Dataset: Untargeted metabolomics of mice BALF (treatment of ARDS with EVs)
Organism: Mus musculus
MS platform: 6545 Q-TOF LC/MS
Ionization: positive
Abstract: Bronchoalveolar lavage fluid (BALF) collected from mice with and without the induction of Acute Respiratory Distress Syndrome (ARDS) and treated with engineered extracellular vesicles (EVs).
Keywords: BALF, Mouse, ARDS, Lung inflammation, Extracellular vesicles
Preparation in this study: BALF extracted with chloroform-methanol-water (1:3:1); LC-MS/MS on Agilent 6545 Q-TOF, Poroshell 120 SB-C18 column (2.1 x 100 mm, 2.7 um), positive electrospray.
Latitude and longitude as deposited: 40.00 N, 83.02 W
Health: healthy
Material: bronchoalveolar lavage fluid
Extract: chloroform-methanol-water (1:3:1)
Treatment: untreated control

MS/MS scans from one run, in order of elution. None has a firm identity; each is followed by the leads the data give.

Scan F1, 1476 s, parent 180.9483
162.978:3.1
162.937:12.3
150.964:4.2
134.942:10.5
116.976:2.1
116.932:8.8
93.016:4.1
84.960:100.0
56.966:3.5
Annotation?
Likely inorganic or metal-containing ion. Confidence 0.80.

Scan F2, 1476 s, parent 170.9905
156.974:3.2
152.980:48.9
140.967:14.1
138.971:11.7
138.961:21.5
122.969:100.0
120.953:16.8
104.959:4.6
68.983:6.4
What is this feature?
Likely inorganic or metal-containing ion. Confidence 0.80.

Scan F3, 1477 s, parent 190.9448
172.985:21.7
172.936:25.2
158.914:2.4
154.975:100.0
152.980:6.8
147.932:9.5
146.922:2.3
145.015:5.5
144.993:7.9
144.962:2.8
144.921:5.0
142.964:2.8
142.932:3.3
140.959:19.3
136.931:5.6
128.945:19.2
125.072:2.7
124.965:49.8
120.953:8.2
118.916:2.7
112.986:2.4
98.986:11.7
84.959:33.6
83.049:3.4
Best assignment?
Likely inorganic or metal-containing ion. Confidence 0.80.

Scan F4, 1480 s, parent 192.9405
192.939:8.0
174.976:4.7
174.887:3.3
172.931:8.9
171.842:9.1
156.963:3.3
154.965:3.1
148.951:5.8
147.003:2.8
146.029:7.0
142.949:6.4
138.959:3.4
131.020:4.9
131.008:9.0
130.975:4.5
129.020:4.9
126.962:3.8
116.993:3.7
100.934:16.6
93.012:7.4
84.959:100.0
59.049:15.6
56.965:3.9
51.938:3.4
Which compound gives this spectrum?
Likely inorganic or metal-containing ion. Confidence 0.65.

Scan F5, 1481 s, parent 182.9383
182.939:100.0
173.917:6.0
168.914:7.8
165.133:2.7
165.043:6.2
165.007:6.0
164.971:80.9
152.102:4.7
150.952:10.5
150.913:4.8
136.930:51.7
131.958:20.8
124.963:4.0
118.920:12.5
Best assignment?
Likely inorganic or metal-containing ion. Confidence 0.65.

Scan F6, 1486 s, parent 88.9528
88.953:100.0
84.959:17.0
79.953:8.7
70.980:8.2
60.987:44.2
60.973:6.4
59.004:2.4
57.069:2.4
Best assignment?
Likely inorganic or metal-containing ion. Confidence 0.80.

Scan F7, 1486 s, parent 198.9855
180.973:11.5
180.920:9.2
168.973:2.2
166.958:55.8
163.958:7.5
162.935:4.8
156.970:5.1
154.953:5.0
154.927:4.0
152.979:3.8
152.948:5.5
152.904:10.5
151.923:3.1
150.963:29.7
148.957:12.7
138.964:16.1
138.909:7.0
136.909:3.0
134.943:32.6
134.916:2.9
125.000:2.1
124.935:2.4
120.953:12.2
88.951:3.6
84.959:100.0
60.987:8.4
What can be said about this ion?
Likely inorganic or metal-containing ion. Confidence 0.80.

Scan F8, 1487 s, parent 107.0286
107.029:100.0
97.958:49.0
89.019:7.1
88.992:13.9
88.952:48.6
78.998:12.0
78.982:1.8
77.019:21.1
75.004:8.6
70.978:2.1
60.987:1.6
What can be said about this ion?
Mass differences fit C2H4 to 78.998, CH2O to 77.019. No formula scored well. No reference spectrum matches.

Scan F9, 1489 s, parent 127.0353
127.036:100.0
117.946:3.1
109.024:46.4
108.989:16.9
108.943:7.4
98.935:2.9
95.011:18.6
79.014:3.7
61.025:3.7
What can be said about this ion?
Reads as magnesium adduct ion (MgC3H7N2O2+). This scan alone may not settle the call. Confidence 0.68.

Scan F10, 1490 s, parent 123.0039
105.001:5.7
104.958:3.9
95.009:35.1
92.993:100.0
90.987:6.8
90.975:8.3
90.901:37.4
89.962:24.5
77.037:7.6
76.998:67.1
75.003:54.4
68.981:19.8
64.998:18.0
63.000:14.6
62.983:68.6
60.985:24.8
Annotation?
Mass differences fit CO to 95.009, CH2O to 92.993, CH2O2 to 76.998, C2H4O2 to 62.983. No formula scored well. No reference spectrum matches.

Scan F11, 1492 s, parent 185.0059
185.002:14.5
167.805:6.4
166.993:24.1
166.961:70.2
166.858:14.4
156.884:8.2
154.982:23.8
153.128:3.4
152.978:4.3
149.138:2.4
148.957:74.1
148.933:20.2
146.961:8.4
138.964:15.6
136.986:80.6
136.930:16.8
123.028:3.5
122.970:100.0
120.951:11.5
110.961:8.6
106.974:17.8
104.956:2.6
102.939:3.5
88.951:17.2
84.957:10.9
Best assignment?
Likely inorganic or metal-containing ion. Confidence 0.80.

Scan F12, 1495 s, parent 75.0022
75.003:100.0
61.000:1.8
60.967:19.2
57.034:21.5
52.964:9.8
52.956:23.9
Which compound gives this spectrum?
Likely inorganic or metal-containing ion. Confidence 0.65.

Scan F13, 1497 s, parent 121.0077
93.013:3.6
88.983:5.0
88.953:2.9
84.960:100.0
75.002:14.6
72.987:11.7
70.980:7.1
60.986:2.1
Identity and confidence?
Likely inorganic or metal-containing ion. Confidence 0.80.

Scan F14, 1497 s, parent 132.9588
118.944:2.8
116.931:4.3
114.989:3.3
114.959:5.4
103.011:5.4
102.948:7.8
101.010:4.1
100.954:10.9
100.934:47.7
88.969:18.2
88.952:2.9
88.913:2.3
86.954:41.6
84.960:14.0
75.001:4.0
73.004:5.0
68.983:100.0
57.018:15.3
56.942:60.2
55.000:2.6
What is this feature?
Likely inorganic or metal-containing ion. Confidence 0.80.
